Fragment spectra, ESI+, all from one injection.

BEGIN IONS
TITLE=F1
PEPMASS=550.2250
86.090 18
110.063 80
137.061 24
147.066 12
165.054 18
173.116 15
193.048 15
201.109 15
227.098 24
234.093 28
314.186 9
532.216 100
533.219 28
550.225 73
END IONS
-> Precursor loses H2O to 532.216. RT = 2.2 min

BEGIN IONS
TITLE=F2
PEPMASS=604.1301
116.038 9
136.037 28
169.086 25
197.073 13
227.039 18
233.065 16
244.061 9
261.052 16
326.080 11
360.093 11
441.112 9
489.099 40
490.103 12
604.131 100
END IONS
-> Tentative formulas, best first: C19H32N3O15P2+ (97% of fragment height). RT = 2.4 min

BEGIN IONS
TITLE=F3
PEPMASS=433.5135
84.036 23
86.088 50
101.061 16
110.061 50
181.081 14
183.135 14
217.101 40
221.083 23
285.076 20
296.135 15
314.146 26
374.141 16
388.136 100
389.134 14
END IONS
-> By mass alone: 110.061 C6H8NO+, 101.061 C5H9O2+. RT = 2.2 min

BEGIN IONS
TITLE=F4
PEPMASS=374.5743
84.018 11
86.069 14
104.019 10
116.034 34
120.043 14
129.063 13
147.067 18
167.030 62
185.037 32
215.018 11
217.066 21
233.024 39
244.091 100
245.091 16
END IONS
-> By mass alone: 116.034 C4H6NO3+. RT = 2.4 min

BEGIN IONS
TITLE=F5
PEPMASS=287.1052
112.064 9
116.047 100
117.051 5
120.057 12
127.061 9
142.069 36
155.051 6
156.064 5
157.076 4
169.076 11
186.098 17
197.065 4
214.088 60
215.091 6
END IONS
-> Tentative formulas, best first: C12H19N2O4S+ (85% of fragment height). RT = 2.3 min

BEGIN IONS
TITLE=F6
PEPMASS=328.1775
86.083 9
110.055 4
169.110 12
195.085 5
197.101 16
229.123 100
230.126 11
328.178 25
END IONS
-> Unknown. RT = 2.2 min

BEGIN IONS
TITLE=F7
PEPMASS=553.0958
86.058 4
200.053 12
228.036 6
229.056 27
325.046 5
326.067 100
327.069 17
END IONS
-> Tentative formulas, best first: C14H27N4O15P2+ (98% of fragment height). RT = 2.5 min

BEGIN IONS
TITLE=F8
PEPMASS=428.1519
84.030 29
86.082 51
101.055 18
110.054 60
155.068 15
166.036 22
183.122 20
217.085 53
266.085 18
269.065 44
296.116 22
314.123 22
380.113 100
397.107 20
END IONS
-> Precursor loses CH5N to 397.107. RT = 2.3 min

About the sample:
Source: Klebsiella oxytoca
MS platform: maXis 4G
Study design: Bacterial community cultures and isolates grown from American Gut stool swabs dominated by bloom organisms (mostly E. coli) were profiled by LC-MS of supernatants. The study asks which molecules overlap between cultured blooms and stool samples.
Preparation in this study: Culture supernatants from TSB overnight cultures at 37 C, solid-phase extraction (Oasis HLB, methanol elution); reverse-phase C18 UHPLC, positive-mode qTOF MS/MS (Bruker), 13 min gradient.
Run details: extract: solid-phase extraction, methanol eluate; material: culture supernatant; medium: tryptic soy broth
Dataset: AMG Bloom Attack
